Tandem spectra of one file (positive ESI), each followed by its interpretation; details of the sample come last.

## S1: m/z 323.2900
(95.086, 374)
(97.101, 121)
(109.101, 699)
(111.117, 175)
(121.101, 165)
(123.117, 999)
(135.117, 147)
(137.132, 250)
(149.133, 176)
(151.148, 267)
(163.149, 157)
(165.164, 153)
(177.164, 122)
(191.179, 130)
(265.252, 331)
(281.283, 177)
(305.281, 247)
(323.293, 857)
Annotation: Neutral losses: H2O to 305.281. By mass alone: 123.117 C9H15+, 121.101 C9H13+, 111.117 C8H15+, 109.101 C8H13+, 97.101 C7H13+, 95.086 C7H11+. No confident formula. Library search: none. Elutes at 21.1 min.

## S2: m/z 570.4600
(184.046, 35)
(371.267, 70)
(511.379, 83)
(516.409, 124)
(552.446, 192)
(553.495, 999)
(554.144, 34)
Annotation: Composition C29H64NO9+; not identified further. A better scan would help confirm this. Much of the strong signal is not assigned to this ion. Elutes at 20.6 min.

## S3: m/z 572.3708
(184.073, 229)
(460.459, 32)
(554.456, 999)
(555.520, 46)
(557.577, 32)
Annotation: Ion formula probably C30H55NO7P+. Much of the strong signal is not assigned to this ion. Elutes at 20.7 min.

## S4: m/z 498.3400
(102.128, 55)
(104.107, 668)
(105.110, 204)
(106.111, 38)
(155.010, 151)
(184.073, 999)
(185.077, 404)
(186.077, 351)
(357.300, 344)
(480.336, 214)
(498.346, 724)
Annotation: By mass alone: 104.107 C5H14NO+, 102.128 C6H16N+. No confident formula. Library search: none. Elutes at 20.7 min.

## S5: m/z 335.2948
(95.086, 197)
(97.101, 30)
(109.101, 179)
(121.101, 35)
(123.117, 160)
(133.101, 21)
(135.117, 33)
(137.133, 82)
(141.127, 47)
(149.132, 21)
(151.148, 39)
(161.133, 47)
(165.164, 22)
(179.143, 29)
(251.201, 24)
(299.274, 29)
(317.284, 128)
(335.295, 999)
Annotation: Neutral losses: H2O to 317.284, 2 H2O to 299.274. Assigned ions: 317.284 C22H37O+, 123.117 C9H15+, 109.101 C8H13+, 95.086 C7H11+. Ion C22H39O2+, likely [M+H]+ of C22H38O2; structure open. Elutes at 20.9 min.

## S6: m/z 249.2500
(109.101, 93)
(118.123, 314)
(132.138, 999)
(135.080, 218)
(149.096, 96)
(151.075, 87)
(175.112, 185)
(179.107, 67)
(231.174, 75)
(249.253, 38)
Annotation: No confident formula. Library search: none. Elutes at 21.0 min.

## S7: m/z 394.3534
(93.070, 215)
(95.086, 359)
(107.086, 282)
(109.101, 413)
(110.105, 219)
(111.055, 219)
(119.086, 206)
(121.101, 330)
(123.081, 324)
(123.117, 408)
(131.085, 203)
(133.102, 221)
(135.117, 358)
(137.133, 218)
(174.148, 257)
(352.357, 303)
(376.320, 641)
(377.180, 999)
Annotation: By mass alone: 135.117 C10H15+, 133.102 C10H13+, 123.117 C9H15+, 123.081 C8H11O+, 121.101 C9H13+, 109.101 C8H13+, 107.086 C8H11+, 95.086 C7H11+. No confident formula. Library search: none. Elutes at 21.1 min.

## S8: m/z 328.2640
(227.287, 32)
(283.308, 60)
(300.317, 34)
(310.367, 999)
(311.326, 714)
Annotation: Ion formula probably C22H34NO+. A better scan would help confirm this. Much of the strong signal is not assigned to this ion. Elutes at 20.9 min.

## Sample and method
Source: Mus musculus; MERS coronavirus
Instrument: LTQ Orbitrap Velos
Treatment: icMERS-CoV MA1 infection, 5x10^6 pfu
Material: lung
Strain: C57BL/6J-hDPP4
Time: day 7
Dose: 5x10^6 pfu
Method: lipidomics LC-MS/MS positive mode, LTQ Orbitrap Velos, HSS T3
Study: Mouse lung lipidome response to an icMERS coronavirus MM001
